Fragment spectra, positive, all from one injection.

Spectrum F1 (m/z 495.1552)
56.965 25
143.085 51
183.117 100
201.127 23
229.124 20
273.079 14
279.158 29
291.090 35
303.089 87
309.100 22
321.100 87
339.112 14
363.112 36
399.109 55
Likely calcium adduct ion: CaC17H32N4O8Cl+. It comes off at 2.8 min.

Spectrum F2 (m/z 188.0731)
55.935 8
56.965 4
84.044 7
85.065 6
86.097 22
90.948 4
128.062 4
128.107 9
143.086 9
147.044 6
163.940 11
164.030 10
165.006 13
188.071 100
Small ions: 86.097 C5H12N+, 85.065 C5H9O+, 84.044 C4H6NO+. Possible markers: 86.097 (leucine or isoleucine immonium), 84.044 (glutamate or glutamine fragment). Formula: undetermined. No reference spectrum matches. It comes off at 2.7 min.

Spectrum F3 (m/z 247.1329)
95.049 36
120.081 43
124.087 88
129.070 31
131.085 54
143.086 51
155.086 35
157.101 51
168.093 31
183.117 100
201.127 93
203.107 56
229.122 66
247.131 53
Precursor loses H2O to 229.122, CH2O2 to 201.127, CH2O2 + H2O to 183.117. Small ions: 157.101 C12H13+, 155.086 C12H11+, 143.086 C11H11+, 131.085 C10H11+, 129.070 C10H9+. Formula: undetermined. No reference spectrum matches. It comes off at 2.6 min.

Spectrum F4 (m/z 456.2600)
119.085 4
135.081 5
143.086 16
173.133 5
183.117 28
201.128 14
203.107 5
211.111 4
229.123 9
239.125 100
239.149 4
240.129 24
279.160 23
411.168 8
Small ions: 173.133 C13H17+, 143.086 C11H11+. Formula: undetermined. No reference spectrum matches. It comes off at 2.3 min.

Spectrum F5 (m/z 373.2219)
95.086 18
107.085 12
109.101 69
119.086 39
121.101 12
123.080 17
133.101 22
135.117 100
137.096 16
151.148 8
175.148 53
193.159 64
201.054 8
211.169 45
Ion C19H33O7+, likely [M+H]+ of C19H32O7; structure open. Likely class: Fatty Acyls. It comes off at 2.2 min.
Assigned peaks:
95.086: C7H11+
107.085: C8H11+
109.101: C8H13+
119.086: C9H11+
121.101: C9H13+
123.080: C8H11O+
133.101: C10H13+
135.117: C10H15+
137.096: C9H13O+
151.148: C11H19+
175.148: C13H19+
193.159: C13H21O+
201.054: C12H9O3+
211.169: C13H23O2+
Structure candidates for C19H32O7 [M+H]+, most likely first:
CC1=CC(=O)CC(C)(C)C1CCC(C)OC1OC(CO)C(O)C(O)C1O 0.12
something else 0.88

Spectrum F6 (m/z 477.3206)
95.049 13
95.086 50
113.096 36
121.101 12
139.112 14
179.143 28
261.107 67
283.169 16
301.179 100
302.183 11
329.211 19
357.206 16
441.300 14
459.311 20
[M+H-H2O]+ of C28H46O7; best candidate, uncertain: Makisteron-A, CC(CC(O)C(C)(O)C1CCC2(O)C3=CC(=O)C4CC(O)C(O)CC4(C)C3CCC12C)C(C)(C)O. It comes off at 2.4 min.
Assigned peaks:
95.049: C6H7O+
95.086: C7H11+
113.096: C7H13O+
121.101: C9H13+
139.112: C9H15O+
179.143: C12H19O+
301.179: C19H25O3+
329.211: C21H29O3+
441.300: C28H41O4+ (loss of 2 H2O)
459.311: C28H43O5+ (loss of H2O)
Structure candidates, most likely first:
Makisteron-A, CC(CC(O)C(C)(O)C1CCC2(O)C3=CC(=O)C4CC(O)C(O)CC4(C)C3CCC12C)C(C)(C)O as [M+H-H2O]+ 0.55
CC(C)C(C)C1OC1C(C)(O)C1CCC2(O)C3=CC(=O)C4CC(O)C(O)CC4(C)C3CCC12C as [M+H]+ 0.14
makisterone B, CC(CO)C(C)CC(O)C(C)(O)C1CCC2(O)C3=CC(=O)C4CC(O)C(O)CC4(C)C3CCC12C as [M+H-H2O]+ 0.06
Panuosterone, CC(C)C(C)(O)CC(O)C(C)(O)C1CCC2(O)C3=CC(=O)C4CC(O)C(O)CC4(C)C3CCC12C as [M+H-H2O]+ 0.04
something else 0.21

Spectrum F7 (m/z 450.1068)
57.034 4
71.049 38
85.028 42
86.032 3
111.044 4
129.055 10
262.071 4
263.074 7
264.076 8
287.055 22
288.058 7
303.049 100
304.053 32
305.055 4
Small ions: 85.028 C4H5O2+, 71.049 C4H7O+. Formula: undetermined. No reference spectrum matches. It comes off at 2.3 min.

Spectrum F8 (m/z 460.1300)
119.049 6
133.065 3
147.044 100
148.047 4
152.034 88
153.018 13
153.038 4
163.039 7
Formula: undetermined. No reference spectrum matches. It comes off at 2.6 min.

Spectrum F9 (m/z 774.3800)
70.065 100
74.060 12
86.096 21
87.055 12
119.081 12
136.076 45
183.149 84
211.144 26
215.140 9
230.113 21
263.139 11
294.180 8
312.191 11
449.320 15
Small ions: 136.076 C8H10NO+, 119.081 C4H11N2O2+, 87.055 C3H7N2O+, 86.096 C5H12N+, 74.060 C3H8NO+, 70.065 C4H8N+. Possible markers: 136.076 (tyrosine immonium), 86.096 (leucine or isoleucine immonium), 70.065 (proline immonium). Formula: undetermined. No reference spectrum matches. It comes off at 2.8 min.

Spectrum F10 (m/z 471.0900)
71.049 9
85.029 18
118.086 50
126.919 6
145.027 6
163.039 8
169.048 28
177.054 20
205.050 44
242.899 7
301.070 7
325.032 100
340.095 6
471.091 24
[M+Na]+ of C21H20O11; a weak lead is quercitrin, CC1OC(Oc2c(-c3ccc(O)c(O)c3)oc3cc(O)cc(O)c3c2=O)C(O)C(O)C1O or something close to it. It comes off at 2.8 min.
Assigned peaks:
71.049: C4H7O+
85.029: C4H5O2+
163.039: C9H7O3+
169.048: C6H10NaO4+
177.054: C10H9O3+
205.050: C11H9O4+
325.032: C15H10NaO7+
471.091: precursor
Structure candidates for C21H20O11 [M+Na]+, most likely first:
quercitrin, CC1OC(Oc2c(-c3ccc(O)c(O)c3)oc3cc(O)cc(O)c3c2=O)C(O)C(O)C1O 0.28
quercetin 3-O-rhamnofuranoside, CC(O)C1OC(Oc2c(-c3ccc(O)c(O)c3)oc3cc(O)cc(O)c3c2=O)C(O)C1O 0.08
CC1OC(Oc2c(-c3cccc(O)c3O)oc3cc(O)cc(O)c3c2=O)C(O)C(O)C1O 0.06
something else 0.58

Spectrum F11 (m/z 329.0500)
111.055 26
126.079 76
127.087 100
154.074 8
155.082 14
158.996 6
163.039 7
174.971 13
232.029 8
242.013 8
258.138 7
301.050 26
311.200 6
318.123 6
Small ions: 127.087 C6H11N2O+, 111.055 C5H7N2O+. Formula: undetermined. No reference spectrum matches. It comes off at 2.3 min.

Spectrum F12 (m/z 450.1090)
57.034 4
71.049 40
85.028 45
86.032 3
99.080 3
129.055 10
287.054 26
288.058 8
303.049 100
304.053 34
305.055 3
Ranked ion formulas (unconfirmed): C21H21N3NaO5S+ (score 0.57, explains 89%). Assuming C21H21N3NaO5S+: fragment formulas: 303.049 C19H11O2S+, 129.055 C6H9O3+, 85.028 C4H5O2+, 71.049 C4H7O+. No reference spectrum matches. It comes off at 2.7 min.

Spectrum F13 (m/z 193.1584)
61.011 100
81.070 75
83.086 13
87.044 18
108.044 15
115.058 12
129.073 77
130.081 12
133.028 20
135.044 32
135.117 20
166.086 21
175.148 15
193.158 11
The ion is C13H21O+. Another ion of the same compound would help confirm this. Some main peaks are unassigned, so the spectrum may be mixed. It comes off at 2.6 min.

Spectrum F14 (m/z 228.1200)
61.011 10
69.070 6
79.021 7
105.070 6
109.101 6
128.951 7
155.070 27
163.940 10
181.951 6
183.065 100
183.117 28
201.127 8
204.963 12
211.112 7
Small ions: 69.070 C5H9+. Formula: undetermined. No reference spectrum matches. It comes off at 2.3 min.

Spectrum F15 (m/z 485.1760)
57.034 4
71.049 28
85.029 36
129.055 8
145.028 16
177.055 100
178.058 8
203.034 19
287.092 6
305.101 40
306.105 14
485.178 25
Small ions: 129.055 C6H9O3+, 85.029 C4H5O2+, 71.049 C4H7O+. Ranked ion formulas (unconfirmed): C21H29N2O11+ (score 0.46, explains 95%). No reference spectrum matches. It comes off at 2.6 min.

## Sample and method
Mass spectrometer: Q-Exactive plus
Material: NIH standard mixture
Dose: concentration level 1
Run type: standard
Method: MS1 resolution 17K, TOP8
Data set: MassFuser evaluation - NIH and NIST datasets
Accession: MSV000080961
